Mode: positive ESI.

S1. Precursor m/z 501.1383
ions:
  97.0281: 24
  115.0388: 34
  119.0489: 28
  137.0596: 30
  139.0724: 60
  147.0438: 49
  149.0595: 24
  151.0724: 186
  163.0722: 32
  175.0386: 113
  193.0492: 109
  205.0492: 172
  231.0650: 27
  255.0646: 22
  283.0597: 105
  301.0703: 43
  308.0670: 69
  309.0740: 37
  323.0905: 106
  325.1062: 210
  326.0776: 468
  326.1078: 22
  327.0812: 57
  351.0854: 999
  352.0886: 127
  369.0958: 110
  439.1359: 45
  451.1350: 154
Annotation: Likely formula C25H24O11 ([M+H]+, ion C25H25O11+). (p = 0.74). RT 222 s.
Peak formulas, by exact mass: 147.0438 C9H7O2+; 175.0386 C10H7O3+; 193.0492 C10H9O4+; 205.0492 C11H9O4+; 283.0597 C16H11O5+; 301.0703 C16H13O6+; 323.0905 C19H15O5+ (loss of C6H10O6); 325.1062 C19H17O5+ (loss of C6H8O6); 326.0776 C18H14O6+•; 351.0854 C20H15O6+ (loss of C5H10O5); 369.0958 C20H17O7+ (loss of C5H8O4)

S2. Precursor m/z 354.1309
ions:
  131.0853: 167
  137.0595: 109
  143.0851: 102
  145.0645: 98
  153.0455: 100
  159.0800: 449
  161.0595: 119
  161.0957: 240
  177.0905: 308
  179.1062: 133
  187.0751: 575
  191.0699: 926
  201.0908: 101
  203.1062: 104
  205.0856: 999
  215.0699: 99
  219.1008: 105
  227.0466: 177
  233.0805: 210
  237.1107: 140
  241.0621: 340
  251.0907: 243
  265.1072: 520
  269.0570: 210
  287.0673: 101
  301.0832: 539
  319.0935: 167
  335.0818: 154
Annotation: Reads as calcium adduct ion (CaC11H26N2O8+). (p = 0.66). RT 226 s.

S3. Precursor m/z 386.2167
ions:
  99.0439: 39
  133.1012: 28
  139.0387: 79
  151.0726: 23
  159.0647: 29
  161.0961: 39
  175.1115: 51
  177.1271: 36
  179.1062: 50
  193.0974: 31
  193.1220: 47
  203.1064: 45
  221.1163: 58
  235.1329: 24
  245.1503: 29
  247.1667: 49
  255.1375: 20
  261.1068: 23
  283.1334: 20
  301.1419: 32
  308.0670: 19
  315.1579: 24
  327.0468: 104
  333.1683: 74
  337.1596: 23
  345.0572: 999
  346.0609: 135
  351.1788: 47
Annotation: The ion is C19H32NO7+. This scan alone may not settle the call. Much of the strong signal is not assigned to this ion. RT 219 s.

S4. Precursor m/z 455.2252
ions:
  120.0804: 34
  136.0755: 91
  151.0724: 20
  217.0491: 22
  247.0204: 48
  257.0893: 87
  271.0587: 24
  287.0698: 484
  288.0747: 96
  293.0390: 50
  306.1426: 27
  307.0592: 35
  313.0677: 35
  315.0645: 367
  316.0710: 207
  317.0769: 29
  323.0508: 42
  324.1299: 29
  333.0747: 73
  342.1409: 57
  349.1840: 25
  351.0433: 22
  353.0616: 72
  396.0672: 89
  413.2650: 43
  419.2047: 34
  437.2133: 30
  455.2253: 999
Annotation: Ion formula probably C21H36NaO9+. This scan alone may not settle the call. Much of the strong signal is not assigned to this ion. RT 225 s.

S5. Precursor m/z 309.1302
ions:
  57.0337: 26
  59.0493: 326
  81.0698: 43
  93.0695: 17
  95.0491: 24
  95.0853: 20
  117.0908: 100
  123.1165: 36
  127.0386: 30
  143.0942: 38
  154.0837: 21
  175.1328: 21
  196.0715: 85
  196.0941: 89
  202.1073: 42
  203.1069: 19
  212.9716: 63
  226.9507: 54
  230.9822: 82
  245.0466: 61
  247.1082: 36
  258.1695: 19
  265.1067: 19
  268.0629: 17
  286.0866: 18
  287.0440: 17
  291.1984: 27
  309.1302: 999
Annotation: [M+Na]+ of C14H22O6; best candidate, uncertain: C=C(C)C(=O)OCCOCCOCCOC(=O)C(=C)C. Another ion of the same compound would help confirm this. (p = 0.56). RT 221 s.
Peak formulas, by exact mass: 57.0337 C3H5O+; 59.0493 C3H7O+; 81.0698 C6H9+; 93.0695 C7H9+; 95.0491 C6H7O+; 95.0853 C7H11+; 117.0908 C6H13O2+ (loss of C8H9NaO4); 123.1165 C9H15+ (loss of C5H7NaO6); 127.0386 C6H7O3+ (loss of C8H15NaO3); 175.1328 C9H19O3+ (loss of C5H3NaO3); 203.1069 C13H15O2+ (loss of CH7NaO4); 309.1302 C14H22NaO6+ (precursor)

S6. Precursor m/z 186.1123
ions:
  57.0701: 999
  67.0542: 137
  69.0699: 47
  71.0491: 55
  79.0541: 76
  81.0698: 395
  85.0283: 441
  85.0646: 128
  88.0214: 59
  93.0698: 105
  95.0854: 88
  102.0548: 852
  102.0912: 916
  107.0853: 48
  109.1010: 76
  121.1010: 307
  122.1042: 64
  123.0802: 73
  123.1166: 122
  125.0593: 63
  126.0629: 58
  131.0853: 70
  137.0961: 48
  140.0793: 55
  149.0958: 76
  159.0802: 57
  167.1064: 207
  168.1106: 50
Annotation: Likely formula C9H15NO3 ([M+H]+, ion C9H16NO3+). (p = 0.82). RT 226 s.
Possible structures for C9H15NO3 [M+H]+ (probability): 0.07 CC(=O)CC(=O)NC(=O)CC(C)C (in silico); 0.06 2-methyl-N-(3-oxobutanoyl)butanamide, CCC(C)C(=O)NC(=O)CC(C)=O; 0.04 N-(3-oxobutanoyl)pentanamide, CCCCC(=O)NC(=O)CC(C)=O; 0.83 something else
Peak formulas, by exact mass: 57.0701 C4H9+ (loss of C5H7NO3); 67.0542 C5H7+ (loss of C4H9NO3); 69.0699 C5H9+ (loss of C4H7NO3); 71.0491 C4H7O+ (loss of C5H9NO2); 79.0541 C6H7+ (loss of C3H9NO3); 81.0698 C6H9+ (loss of C3H7NO3); 85.0283 C4H5O2+ (loss of C5H11NO); 85.0646 C5H9O+ (loss of C4H7NO2); 93.0698 C7H9+ (loss of C2H7NO3); 95.0854 C7H11+ (loss of C2H5NO3); 102.0548 C4H8NO2+ (loss of C5H8O); 102.0912 C5H12NO+ (loss of C4H4O2); 107.0853 C8H11+ (loss of CH5NO3); 109.1010 C8H13+ (loss of CH3NO3); 123.0802 C8H11O+ (loss of CH5NO2); 125.0593 C7H9O2+ (loss of C2H7NO)

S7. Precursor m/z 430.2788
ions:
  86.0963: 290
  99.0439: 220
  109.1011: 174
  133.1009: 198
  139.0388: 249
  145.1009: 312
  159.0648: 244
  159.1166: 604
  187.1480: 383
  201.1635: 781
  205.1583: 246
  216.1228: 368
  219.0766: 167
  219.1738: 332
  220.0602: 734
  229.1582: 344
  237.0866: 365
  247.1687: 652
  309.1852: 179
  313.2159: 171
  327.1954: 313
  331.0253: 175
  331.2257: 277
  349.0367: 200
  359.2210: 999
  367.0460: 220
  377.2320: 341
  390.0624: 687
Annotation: Ion formula probably C22H40NO7+. (p = 0.77). RT 222 s.
Peak formulas, by exact mass: 99.0439 C5H7O2+; 109.1011 C8H13+; 133.1009 C10H13+; 139.0388 C7H7O3+; 145.1009 C11H13+; 159.0648 C7H11O4+; 159.1166 C12H15+; 187.1480 C14H19+; 201.1635 C15H21+; 205.1583 C14H21O+; 216.1228 C10H18NO4+; 219.1738 C15H23O+; 220.0602 C11H10NO4+; 229.1582 C16H21O+; 313.2159 C21H29O2+ (loss of CH11NO5); 327.1954 C21H27O3+ (loss of CH13NO4); 331.2257 C21H31O3+ (loss of CH9NO4); 359.2210 C22H31O4+ (loss of H9NO3); 377.2320 C22H33O5+ (loss of 2 H2O + NH3)

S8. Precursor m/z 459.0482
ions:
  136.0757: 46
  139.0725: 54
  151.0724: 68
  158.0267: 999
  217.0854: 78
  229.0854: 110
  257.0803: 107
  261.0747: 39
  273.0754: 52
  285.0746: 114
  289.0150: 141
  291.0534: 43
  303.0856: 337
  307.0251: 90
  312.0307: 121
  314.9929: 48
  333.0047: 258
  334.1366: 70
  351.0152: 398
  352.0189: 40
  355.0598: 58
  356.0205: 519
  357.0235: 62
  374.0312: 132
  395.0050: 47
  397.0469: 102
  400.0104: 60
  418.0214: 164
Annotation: Ranked ion formulas (unconfirmed): C20H15N2O9S+ (90% of fragment height). RT 216 s.

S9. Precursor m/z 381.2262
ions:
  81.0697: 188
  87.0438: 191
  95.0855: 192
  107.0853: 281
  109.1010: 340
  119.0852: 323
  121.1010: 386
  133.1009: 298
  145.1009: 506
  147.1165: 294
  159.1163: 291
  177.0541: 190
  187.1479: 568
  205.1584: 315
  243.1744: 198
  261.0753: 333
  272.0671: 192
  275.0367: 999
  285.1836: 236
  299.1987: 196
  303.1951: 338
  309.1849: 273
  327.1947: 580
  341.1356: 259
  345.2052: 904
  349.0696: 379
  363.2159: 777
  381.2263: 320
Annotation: Ion formula probably C21H33O6+. (p = 0.82). RT 220 s.
Peak formulas, by exact mass: 81.0697 C6H9+; 87.0438 C4H7O2+; 95.0855 C7H11+; 107.0853 C8H11+; 109.1010 C8H13+; 119.0852 C9H11+; 133.1009 C10H13+; 145.1009 C11H13+; 147.1165 C11H15+; 159.1163 C12H15+; 177.0541 C10H9O3+; 187.1479 C14H19+ (loss of C7H14O6); 205.1584 C14H21O+ (loss of C7H12O5); 243.1744 C17H23O+ (loss of C4H10O5); 285.1836 C19H25O2+ (loss of C2H8O4); 303.1951 C19H27O3+ (loss of C2H6O3); 309.1849 C21H25O2+ (loss of H8O4); 327.1947 C21H27O3+ (loss of 3 H2O); 345.2052 C21H29O4+ (loss of 2 H2O); 363.2159 C21H31O5+ (loss of H2O); 381.2263 C21H33O6+ (precursor)

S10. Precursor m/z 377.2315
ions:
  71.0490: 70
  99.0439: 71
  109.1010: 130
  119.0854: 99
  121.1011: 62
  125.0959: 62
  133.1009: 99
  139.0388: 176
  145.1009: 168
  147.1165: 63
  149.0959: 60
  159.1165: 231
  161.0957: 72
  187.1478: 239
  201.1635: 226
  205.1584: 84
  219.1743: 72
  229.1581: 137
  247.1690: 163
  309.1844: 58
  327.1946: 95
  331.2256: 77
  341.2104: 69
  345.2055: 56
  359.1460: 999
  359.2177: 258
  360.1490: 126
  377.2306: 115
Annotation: The ion is C22H33O5+. (p = 0.99). RT 225 s.
Peak formulas, by exact mass: 71.0490 C4H7O+; 99.0439 C5H7O2+; 109.1010 C8H13+; 119.0854 C9H11+; 125.0959 C8H13O+; 133.1009 C10H13+; 139.0388 C7H7O3+; 145.1009 C11H13+; 147.1165 C11H15+; 149.0959 C10H13O+; 159.1165 C12H15+; 161.0957 C11H13O+; 187.1478 C14H19+ (loss of C8H14O5); 201.1635 C15H21+ (loss of C7H12O5); 205.1584 C14H21O+ (loss of C8H12O4); 219.1743 C15H23O+ (loss of C7H10O4); 229.1581 C16H21O+ (loss of C6H12O4); 247.1690 C16H23O2+ (loss of C6H10O3); 309.1844 C21H25O2+ (loss of CH8O3); 327.1946 C21H27O3+ (loss of CH6O2); 331.2256 C21H31O3+ (loss of CH2O2); 341.2104 C22H29O3+ (loss of 2 H2O); 345.2055 C21H29O4+ (loss of CH4O); 377.2306 C22H33O5+ (precursor)

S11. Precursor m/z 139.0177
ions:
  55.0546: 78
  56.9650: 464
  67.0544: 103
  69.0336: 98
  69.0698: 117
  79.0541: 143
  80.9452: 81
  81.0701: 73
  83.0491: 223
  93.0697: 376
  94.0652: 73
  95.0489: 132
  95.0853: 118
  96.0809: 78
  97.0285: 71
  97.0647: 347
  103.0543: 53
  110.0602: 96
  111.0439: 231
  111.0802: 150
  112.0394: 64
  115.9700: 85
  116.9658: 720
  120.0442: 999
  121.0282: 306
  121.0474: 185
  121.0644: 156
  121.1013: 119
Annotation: Small ions: 55.0546 C4H7+. RT 221 s.

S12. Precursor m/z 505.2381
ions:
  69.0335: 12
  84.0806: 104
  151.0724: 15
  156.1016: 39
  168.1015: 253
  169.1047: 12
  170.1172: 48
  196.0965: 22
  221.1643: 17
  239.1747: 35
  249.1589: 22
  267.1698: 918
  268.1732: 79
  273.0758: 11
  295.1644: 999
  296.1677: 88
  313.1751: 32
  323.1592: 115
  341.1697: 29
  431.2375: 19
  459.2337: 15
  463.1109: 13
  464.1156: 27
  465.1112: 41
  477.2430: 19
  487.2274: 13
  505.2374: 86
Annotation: Small ions: 84.0806 C5H10N+. Ranked ion formulas (unconfirmed): C23H41N2O6S2+ (92% of fragment height). RT 219 s.

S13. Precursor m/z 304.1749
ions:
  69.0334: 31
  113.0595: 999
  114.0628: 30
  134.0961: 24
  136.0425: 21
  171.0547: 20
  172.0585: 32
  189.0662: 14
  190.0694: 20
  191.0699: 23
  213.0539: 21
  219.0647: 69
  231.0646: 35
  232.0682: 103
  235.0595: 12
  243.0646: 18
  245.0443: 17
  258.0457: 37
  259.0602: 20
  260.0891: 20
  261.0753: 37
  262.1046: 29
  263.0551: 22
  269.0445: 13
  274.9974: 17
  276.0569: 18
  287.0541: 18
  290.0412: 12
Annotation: [M+NH4]+ of C14H22O6; best candidate, uncertain: C=C(C)C(=O)OCCOCCOCCOC(=O)C(=C)C. Class: Carboxylic acids and derivatives. (p = 0.63). RT 225 s.
Possible structures for C14H22O6 [M+NH4]+ (probability): 0.63 C=C(C)C(=O)OCCOCCOCCOC(=O)C(=C)C; 0.03 CC=CC(=O)OCCOCCOCCOC(=O)C=CC; 0.34 something else
Peak formulas, by exact mass: 113.0595 C6H9O2+ (loss of C8H17NO4)

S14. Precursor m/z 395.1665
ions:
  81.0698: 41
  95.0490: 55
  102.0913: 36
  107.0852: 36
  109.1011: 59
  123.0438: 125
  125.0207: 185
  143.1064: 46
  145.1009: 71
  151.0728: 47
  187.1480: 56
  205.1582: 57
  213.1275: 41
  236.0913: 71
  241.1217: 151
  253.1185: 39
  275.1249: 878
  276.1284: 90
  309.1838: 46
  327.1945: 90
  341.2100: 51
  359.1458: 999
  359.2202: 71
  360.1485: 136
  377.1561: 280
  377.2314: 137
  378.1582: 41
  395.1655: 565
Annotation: Likely formula C18H28O8 ([M+Na]+, ion C18H28NaO8+). (p = 0.79). RT 216 s.
Peak formulas, by exact mass: 81.0698 C6H9+; 95.0490 C6H7O+; 109.1011 C8H13+; 123.0438 C7H7O2+; 125.0207 C4H6NaO3+; 143.1064 C8H15O2+; 145.1009 C11H13+; 151.0728 C7H12NaO2+; 187.1480 C14H19+; 205.1582 C14H21O+ (loss of C4H7NaO7); 213.1275 C15H17O+ (loss of C3H11NaO7); 241.1217 C16H17O2+ (loss of C2H11NaO6); 275.1249 C14H20NaO4+ (loss of C4H8O4); 377.1561 C18H26NaO7+ (loss of H2O); 395.1655 C18H28NaO8+ (precursor)

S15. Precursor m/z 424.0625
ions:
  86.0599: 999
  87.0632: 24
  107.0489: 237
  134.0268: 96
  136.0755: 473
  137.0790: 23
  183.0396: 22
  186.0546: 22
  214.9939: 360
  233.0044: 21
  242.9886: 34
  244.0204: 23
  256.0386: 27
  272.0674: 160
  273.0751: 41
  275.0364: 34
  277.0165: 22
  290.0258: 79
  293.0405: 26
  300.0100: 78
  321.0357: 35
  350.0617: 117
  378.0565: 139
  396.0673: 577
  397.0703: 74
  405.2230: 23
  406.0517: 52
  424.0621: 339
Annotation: Likely formula C17H17N3O6S2 ([M+H]+, ion C17H18N3O6S2+). (p = 0.88). RT 225 s.
Peak formulas, by exact mass: 86.0599 C4H8NO+; 107.0489 C7H7O+; 134.0268 C4H8NO2S+; 136.0755 C8H10NO+; 290.0258 C9H12N3O4S2+ (loss of C8H6O2); 300.0100 C10H10N3O4S2+ (loss of C7H8O2); 350.0617 C15H16N3O3S2+ (loss of C2H2O3); 378.0565 C16H16N3O4S2+ (loss of CH2O2); 396.0673 C16H18N3O5S2+ (loss of CO); 406.0517 C17H16N3O5S2+ (loss of H2O); 424.0621 C17H18N3O6S2+ (precursor)

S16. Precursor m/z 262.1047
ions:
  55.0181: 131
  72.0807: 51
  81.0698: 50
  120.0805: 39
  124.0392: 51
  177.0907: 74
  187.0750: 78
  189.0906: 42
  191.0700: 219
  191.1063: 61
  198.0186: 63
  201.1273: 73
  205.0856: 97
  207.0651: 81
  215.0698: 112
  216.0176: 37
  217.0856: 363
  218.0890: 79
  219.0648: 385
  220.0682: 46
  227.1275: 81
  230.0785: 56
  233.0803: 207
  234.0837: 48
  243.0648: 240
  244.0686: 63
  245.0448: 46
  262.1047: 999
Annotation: Ion formula probably C12H17NNaO4+. This scan alone may not settle the call. RT 224 s.

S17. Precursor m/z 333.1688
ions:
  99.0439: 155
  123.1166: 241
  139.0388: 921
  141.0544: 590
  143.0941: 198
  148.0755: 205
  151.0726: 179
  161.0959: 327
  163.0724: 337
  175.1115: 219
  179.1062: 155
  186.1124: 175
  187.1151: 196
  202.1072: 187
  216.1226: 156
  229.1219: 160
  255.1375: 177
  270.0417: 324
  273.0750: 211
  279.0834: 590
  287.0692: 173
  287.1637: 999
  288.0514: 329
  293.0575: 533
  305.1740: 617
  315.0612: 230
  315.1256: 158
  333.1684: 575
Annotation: Ion formula probably C19H25O5+. Another ion of the same compound would help confirm this. (p = 0.82). RT 218 s.
Peak formulas, by exact mass: 99.0439 C5H7O2+; 123.1166 C9H15+; 139.0388 C7H7O3+ (loss of C12H18O2); 141.0544 C7H9O3+ (loss of C12H16O2); 161.0959 C11H13O+ (loss of C8H12O4); 175.1115 C12H15O+ (loss of C7H10O4); 179.1062 C11H15O2+ (loss of C8H10O3); 229.1219 C15H17O2+ (loss of C4H8O3); 255.1375 C17H19O2+ (loss of C2H6O3); 287.1637 C18H23O3+ (loss of CH2O2); 305.1740 C18H25O4+ (loss of CO); 333.1684 C19H25O5+ (precursor)

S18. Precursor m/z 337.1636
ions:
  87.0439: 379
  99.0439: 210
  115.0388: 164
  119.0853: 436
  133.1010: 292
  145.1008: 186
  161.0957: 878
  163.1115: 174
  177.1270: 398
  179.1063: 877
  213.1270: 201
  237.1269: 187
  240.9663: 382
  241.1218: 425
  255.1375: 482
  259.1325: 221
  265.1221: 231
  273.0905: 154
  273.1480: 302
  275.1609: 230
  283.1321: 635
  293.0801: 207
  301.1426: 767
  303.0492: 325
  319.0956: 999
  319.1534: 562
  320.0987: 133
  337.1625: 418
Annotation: Likely formula C18H24O6 ([M+H]+, ion C18H25O6+). (p = 0.78). RT 215 s.
Peak formulas, by exact mass: 87.0439 C4H7O2+; 99.0439 C5H7O2+; 115.0388 C5H7O3+; 119.0853 C9H11+; 133.1010 C10H13+; 145.1008 C11H13+ (loss of C7H12O6); 161.0957 C11H13O+ (loss of C7H12O5); 163.1115 C11H15O+ (loss of C7H10O5); 177.1270 C12H17O+ (loss of C6H8O5); 179.1063 C11H15O2+ (loss of C7H10O4); 213.1270 C15H17O+ (loss of C3H8O5); 237.1269 C17H17O+ (loss of CH8O5); 241.1218 C16H17O2+ (loss of C2H8O4); 255.1375 C17H19O2+ (loss of CH6O4); 259.1325 C16H19O3+ (loss of C2H6O3); 265.1221 C18H17O2+ (loss of H8O4); 273.1480 C17H21O3+ (loss of CH2O2 + H2O); 283.1321 C18H19O3+ (loss of 3 H2O); 301.1426 C18H21O4+ (loss of 2 H2O); 319.1534 C18H23O5+ (loss of H2O); 337.1625 C18H25O6+ (precursor)

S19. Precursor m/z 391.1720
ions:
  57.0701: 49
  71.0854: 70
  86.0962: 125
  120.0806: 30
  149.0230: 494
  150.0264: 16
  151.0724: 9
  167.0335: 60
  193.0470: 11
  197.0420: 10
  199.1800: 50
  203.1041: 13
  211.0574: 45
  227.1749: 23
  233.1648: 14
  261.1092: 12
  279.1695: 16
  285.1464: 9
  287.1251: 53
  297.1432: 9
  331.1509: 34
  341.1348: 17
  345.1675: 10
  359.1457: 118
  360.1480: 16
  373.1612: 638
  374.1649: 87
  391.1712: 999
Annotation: Mass differences fit H2O to 373.1612, CH4O to 359.1457. Small ions: 86.0962 C5H12N+, 71.0854 C5H11+, 57.0701 C4H9+. RT 217 s.

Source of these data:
Organism: Alternaria
Acquired on: Q Exactive
Material: fungal culture extract
Extract: ethyl acetate
Method: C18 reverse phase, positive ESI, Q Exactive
Time: 3 weeks
Study: Chemical and Genetic Fungal Diversity
